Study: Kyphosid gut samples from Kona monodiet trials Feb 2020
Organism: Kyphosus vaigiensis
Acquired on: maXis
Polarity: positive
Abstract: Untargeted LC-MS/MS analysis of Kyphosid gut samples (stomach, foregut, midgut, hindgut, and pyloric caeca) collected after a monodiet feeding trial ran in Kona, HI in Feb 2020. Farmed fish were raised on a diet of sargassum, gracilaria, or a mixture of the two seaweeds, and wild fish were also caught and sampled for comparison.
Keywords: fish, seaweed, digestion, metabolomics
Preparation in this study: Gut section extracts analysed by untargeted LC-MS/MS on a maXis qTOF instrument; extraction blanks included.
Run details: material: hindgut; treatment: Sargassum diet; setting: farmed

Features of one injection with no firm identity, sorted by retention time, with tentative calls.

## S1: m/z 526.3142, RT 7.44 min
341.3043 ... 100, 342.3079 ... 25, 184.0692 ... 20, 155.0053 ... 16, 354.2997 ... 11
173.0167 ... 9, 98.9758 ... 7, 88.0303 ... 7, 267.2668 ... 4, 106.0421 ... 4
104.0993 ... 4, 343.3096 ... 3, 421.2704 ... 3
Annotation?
A weak lead: LPS 18:0, C24H48NO9P, [M+H]+. (p = 0.55).
Annotated peaks: 354.2997 C21H40NO3+ (C3H9O6P lost); 341.3043 C21H41O3+ (C3H8NO6P lost); 267.2668 C18H35O+

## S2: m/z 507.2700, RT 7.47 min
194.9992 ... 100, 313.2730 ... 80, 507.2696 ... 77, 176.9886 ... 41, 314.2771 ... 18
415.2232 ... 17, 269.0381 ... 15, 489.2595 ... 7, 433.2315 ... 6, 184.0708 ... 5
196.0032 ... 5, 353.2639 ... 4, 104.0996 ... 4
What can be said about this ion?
Composition C22H45NaO9P+; not identified further.

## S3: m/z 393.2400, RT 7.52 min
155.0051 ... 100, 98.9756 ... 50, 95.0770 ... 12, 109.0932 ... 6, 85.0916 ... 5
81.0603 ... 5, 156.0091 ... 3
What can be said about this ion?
Composition C19H38O6P+; not identified further. This scan alone may not settle the call.

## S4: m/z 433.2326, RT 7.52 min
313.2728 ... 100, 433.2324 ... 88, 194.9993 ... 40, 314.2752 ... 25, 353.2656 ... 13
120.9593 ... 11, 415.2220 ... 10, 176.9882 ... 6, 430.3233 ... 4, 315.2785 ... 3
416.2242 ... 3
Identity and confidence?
Composition C19H39NaO7P+; not identified further.

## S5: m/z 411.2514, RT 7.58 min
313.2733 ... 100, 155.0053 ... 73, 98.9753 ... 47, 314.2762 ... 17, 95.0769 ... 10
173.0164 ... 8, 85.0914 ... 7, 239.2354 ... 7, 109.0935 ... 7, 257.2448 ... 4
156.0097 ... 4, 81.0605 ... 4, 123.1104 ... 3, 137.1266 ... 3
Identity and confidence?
Composition C19H40O7P+; not identified further. This ion alone may not settle the call.

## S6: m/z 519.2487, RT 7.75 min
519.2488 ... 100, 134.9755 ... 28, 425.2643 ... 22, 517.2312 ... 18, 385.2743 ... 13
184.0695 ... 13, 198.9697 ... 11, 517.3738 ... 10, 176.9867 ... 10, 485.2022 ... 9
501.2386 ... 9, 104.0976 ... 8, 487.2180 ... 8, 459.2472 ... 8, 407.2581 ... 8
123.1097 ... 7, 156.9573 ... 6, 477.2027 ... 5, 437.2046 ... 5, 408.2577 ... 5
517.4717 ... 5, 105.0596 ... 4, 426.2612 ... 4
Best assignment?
Losses from the precursor: H2O to 501.2386, C3H6 to 477.2027. Formula: undetermined. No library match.

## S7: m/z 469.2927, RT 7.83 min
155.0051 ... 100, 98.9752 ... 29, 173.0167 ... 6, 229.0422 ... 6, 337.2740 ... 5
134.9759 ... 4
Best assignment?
A weak lead: LPG O-16:1, C22H45O8P, [M+H]+. This scan alone may not settle the call. (p = 0.65).
Annotated peaks: 337.2740 C21H37O3+ (CH9O5P lost)

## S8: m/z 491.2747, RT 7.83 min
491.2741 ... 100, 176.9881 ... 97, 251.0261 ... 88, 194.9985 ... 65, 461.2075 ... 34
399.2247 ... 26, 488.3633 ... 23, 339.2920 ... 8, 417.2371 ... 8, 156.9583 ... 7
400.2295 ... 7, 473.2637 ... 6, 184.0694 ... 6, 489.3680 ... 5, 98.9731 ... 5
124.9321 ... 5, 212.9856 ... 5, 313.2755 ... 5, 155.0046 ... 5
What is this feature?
Composition C22H45NaO8P+; not identified further.

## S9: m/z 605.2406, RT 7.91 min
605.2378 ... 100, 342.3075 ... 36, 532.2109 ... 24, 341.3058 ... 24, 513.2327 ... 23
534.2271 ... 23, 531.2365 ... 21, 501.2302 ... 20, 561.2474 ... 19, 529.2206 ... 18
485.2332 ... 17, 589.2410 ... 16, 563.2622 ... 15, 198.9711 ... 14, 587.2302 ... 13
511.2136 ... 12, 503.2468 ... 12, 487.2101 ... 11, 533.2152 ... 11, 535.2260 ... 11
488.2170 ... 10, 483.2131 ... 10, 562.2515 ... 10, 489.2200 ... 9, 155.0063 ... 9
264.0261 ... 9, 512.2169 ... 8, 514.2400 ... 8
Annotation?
Tentative composition C35H33N4O6+. This scan alone may not settle the call.

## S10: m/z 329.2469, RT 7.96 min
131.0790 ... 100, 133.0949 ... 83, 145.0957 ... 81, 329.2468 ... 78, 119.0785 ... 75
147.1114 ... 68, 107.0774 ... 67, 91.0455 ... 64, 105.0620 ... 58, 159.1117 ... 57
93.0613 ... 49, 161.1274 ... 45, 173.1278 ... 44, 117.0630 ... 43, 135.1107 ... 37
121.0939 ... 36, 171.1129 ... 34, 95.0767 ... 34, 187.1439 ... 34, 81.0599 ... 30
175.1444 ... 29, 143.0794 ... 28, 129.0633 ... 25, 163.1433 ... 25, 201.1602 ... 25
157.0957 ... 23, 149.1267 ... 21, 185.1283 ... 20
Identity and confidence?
Tentative composition C22H33O2+. This scan alone may not settle the call. Some main peaks are unassigned, so the spectrum may be mixed.

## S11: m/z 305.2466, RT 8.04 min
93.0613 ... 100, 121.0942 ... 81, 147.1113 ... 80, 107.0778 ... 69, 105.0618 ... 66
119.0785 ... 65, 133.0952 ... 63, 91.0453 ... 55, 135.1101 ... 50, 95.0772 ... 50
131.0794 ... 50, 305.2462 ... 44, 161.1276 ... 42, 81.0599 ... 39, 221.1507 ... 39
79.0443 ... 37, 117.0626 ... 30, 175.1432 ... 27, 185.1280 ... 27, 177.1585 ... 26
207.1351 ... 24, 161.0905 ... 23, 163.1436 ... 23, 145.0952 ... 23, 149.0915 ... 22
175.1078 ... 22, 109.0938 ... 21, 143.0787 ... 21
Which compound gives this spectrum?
Formula: undetermined. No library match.

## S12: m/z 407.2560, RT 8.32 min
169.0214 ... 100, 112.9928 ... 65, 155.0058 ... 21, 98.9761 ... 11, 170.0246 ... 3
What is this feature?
Tentative composition C20H40O6P+. This scan alone may not settle the call.

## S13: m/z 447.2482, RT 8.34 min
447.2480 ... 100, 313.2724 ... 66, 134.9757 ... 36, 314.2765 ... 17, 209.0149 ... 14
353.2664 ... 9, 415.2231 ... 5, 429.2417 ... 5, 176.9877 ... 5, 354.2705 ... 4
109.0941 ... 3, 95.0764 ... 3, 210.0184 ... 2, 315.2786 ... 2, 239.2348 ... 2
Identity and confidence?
[M+Na]+ of C20H41O7P; a weak lead is CCCCCCCCCCCCCCCC(=O)OCC(O)COP(=O)(O)OC or something close to it. Likely class: Glycerophospholipids. (p = 0.54).
Annotated peaks: 447.2480 C20H41NaO7P+ precursor; 415.2231 C19H37NaO6P+ (CH4O lost); 353.2664 C19H38NaO4+ (CH3O3P lost); 313.2724 C19H37O3+ (CH4NaO4P lost)
Chance of each structure for C20H41O7P [M+Na]+: CCCCCCCCCCCCCCCC(=O)OCC(O)COP(=O)(O)OC 0.54; CCCCCCCCCCCCCCCC(=O)OC(CO)COP(=O)(O)OC (in silico) 0.03; not listed 0.43

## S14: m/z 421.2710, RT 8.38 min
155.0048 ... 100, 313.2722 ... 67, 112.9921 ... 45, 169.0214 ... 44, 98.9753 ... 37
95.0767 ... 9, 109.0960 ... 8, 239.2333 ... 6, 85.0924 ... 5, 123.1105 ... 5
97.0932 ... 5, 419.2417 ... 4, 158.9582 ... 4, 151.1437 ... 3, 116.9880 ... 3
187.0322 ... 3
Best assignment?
Tentative composition C21H42O6P+. This scan alone may not settle the call.

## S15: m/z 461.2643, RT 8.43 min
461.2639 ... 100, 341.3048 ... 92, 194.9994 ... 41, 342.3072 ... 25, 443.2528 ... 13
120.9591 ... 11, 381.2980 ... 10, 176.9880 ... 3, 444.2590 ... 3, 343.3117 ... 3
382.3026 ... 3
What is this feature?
Composition C21H43NaO7P+; not identified further.

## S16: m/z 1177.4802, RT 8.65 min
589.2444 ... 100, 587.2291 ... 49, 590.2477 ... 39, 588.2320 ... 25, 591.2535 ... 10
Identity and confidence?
Tentative composition C70H65N8O10+. This ion alone may not settle the call. Some main peaks are unassigned, so the spectrum may be mixed.

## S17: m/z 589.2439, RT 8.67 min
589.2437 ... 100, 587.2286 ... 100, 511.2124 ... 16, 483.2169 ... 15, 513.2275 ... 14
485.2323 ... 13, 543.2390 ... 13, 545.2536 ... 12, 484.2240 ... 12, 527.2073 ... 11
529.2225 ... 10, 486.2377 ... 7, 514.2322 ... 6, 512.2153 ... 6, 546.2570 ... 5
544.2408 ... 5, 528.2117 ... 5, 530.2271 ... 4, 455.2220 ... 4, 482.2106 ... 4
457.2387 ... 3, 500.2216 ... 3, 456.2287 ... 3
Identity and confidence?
Tentative composition C35H33N4O5+.

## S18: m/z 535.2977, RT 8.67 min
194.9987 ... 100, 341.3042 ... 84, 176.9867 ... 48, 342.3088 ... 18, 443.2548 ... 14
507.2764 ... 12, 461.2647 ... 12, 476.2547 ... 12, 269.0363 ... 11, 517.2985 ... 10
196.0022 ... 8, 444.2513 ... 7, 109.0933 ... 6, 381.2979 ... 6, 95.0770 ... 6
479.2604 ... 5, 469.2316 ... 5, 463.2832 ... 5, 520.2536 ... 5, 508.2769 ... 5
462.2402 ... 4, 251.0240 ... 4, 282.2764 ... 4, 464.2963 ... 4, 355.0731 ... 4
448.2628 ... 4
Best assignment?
Composition C24H49NaO9P+; not identified further. (p = 0.98).
Annotated peaks: 463.2832 C23H44O7P+ (CH5NaO2 lost); 341.3042 C21H41O3+ (C3H8NaO6P lost)

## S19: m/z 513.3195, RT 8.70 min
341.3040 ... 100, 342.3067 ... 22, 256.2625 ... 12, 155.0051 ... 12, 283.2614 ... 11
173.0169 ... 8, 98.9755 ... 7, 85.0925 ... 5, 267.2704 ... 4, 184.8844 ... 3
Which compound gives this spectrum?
A weak lead: LPG 18:0, C24H49O9P, [M+H]+. This scan alone may not settle the call. (p = 0.69).
Annotated peaks: 341.3040 C21H41O3+ (C3H9O6P lost)
